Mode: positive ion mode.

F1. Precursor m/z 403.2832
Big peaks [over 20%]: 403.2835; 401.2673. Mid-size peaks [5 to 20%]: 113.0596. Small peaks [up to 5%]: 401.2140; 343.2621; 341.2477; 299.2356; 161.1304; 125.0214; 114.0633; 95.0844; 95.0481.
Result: C23H40NaO4+; most likely C23H40O4 as [M+Na]+. No structure assigned. Observed at 400 s.

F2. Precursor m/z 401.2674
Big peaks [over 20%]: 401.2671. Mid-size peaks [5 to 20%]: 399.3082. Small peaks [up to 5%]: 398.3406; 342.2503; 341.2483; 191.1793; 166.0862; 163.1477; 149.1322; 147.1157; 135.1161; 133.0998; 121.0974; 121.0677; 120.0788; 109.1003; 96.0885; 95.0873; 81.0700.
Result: Small ions: 149.1322 C11H17+, 147.1157 C11H15+, 135.1161 C10H15+, 109.1003 C8H13+, 81.0700 C6H9+. Observed at 389 s.

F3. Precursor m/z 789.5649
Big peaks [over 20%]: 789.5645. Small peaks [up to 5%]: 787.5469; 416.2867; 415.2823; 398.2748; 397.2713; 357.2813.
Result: [M+Na]+ of C48H78O7; probably CC(CCC(=O)O)C1CCC2C3C(O)CC4CC(OC(=O)CCC(C)C5CCC6C7CCC8CC(O)CCC8(C)C7CC(O)C56C)CCC4(C)C3CCC12C or a near isomer. Observed at 443 s.
Structure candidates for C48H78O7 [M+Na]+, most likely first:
- CC(CCC(=O)O)C1CCC2C3C(O)CC4CC(OC(=O)CCC(C)C5CCC6C7CCC8CC(O)CCC8(C)C7CC(O)C56C)CCC4(C)C3CCC12C 0.18
- CC(CCC(=O)OC1CCC2(C)C(CCC3C2CC(O)C2(C)C(C(C)CCC(=O)O)CCC32)C1)C1CCC2C3CCC4CC(O)CCC4(C)C3CC(O)C12C 0.10
- CC(CCC(=O)OC1CCC2(C)C(C1)CC(O)C1C2CCC2(C)C(C(C)CCC(=O)O)CCC12)C1CCC2C3C(O)CC4CC(O)CCC4(C)C3CCC12C 0.07
- CC(CCC(=O)OC1CC2CC(O)CCC2(C)C2CCC3(C)C(C(C)CCC(=O)O)CCC3C12)C1CCC2C3C(O)CC4CC(O)CCC4(C)C3CCC12C 0.04
- CC(CCC(=O)OC1CCC2(C)C(CCC3C2CC(O)C2(C)C(C(C)CCC(=O)O)CCC32)C1)C1CCC2C3C(O)CC4CC(O)CCC4(C)C3CCC12C 0.03
- other 0.58

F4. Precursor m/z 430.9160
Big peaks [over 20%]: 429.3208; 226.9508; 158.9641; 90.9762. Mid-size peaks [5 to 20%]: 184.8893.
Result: Reads as salt cluster ion (C6H6O12Na7+). Observed at 477 s.

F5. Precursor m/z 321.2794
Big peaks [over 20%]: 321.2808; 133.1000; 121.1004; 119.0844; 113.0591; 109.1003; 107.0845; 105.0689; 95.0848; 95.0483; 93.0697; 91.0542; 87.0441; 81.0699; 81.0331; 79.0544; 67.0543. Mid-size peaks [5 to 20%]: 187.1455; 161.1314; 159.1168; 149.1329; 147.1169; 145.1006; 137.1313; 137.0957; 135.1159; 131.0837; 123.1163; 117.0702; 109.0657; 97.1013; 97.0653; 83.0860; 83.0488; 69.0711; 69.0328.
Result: C21H37O2+; most likely C21H36O2 as [M+H]+. No structure assigned. Observed at 396 s.

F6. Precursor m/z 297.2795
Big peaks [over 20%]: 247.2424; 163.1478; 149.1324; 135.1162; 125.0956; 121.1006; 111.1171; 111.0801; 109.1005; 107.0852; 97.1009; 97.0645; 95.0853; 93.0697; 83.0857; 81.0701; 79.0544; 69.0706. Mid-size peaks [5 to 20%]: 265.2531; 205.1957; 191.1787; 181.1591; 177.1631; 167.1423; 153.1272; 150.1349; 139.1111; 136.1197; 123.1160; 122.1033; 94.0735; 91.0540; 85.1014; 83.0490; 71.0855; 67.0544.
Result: Mass differences fit CH4O to 265.2531. C19H37O2+; most likely C19H36O2 as [M+H]+. No structure assigned. Observed at 402 s.

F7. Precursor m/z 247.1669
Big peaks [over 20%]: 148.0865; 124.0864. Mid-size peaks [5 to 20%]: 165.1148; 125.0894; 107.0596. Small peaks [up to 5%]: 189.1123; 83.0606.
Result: Ion formula probably C12H19N6+. Observed at 467 s.

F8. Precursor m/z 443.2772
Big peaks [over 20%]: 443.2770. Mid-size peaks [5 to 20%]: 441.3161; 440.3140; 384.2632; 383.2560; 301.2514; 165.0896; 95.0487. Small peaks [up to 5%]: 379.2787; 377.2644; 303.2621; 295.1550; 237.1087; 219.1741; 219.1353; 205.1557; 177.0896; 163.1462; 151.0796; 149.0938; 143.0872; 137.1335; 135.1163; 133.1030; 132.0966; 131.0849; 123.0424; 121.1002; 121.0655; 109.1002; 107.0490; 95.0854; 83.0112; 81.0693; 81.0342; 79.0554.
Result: Mass differences fit C2H4O2 to 383.2560. C25H40NaO5+; most likely C25H40O5 as [M+Na]+. No structure assigned. Observed at 417 s.

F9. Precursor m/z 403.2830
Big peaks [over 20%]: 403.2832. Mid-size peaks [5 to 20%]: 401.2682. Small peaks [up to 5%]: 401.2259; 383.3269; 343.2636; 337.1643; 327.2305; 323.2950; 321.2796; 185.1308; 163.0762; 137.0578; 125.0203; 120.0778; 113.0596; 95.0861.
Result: Small ions: 113.0596 C6H9O2+, 95.0861 C7H11+. Observed at 422 s.

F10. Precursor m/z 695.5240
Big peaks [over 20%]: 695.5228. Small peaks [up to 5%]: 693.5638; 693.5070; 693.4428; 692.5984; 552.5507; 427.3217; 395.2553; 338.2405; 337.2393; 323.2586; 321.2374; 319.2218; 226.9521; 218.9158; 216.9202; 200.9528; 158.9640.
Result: Ion formula probably C42H72NaO6+. Observed at 469 s.

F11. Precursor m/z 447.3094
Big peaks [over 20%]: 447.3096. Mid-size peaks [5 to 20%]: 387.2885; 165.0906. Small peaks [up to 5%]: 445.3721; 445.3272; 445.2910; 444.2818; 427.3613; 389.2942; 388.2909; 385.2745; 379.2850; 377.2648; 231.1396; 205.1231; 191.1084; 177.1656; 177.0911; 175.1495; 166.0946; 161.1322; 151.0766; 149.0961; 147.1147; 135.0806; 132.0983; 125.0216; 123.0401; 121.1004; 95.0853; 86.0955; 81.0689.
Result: Mass differences fit C2H4O2 to 387.2885. Small ions: 149.0961 C10H13O+, 135.0806 C9H11O+, 121.1004 C9H13+, 86.0955 C5H12N+, 81.0689 C6H9+. Observed at 419 s.

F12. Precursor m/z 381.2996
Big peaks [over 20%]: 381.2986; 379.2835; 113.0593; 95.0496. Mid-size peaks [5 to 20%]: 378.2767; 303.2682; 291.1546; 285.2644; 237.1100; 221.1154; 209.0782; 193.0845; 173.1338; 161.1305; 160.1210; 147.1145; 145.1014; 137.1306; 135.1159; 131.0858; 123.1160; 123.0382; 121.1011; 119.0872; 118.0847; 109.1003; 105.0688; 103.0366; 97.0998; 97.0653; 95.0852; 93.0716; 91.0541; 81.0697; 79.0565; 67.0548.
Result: Ion formula probably C23H41O4+. Observed at 414 s.

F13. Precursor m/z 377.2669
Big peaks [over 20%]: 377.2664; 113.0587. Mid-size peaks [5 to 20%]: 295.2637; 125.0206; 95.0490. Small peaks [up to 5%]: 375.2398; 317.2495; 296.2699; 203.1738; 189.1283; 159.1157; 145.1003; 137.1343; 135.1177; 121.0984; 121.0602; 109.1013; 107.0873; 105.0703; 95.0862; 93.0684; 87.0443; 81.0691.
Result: Ion formula probably C21H38NaO4+. This spectrum alone may not be enough to confirm it. Observed at 405 s.

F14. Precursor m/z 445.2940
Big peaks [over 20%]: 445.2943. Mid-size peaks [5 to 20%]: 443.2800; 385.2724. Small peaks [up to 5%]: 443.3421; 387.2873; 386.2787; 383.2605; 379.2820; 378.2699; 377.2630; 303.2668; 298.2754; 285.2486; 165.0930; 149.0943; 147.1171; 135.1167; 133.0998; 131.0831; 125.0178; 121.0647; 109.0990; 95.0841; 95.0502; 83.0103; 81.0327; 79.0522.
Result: Mass differences fit C2H4O2 to 385.2724. Small ions: 147.1171 C11H15+, 135.1167 C10H15+, 121.0647 C8H9O+. Observed at 427 s.

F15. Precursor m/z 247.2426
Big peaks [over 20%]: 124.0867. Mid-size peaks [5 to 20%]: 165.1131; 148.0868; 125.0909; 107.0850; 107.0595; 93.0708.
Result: Ion formula probably C18H31+. Possibly formed in the source. Some main peaks are unassigned, so the spectrum may be mixed. Observed at 393 s.

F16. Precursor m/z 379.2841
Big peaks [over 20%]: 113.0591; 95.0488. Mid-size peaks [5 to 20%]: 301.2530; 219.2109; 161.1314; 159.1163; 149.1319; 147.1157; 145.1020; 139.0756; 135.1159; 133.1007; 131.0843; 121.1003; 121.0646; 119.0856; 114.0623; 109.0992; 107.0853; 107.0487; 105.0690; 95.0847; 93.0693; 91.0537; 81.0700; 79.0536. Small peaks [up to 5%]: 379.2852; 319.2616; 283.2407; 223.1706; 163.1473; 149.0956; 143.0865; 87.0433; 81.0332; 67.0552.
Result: C23H39O4+; most likely C23H38O4 as [M+H]+. No structure assigned. Observed at 392 s.
Structure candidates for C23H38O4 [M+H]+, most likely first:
- Persenone A, CCCCCC=CCC=CCCCCCC=CC(=O)CC(O)COC(C)=O 0.49
- other 0.51

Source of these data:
Organism: Homo sapiens
Mass spectrometer: maXis
Method: positive polarity, maXis Q-TOF
Material: homogenized human fecal material
Title: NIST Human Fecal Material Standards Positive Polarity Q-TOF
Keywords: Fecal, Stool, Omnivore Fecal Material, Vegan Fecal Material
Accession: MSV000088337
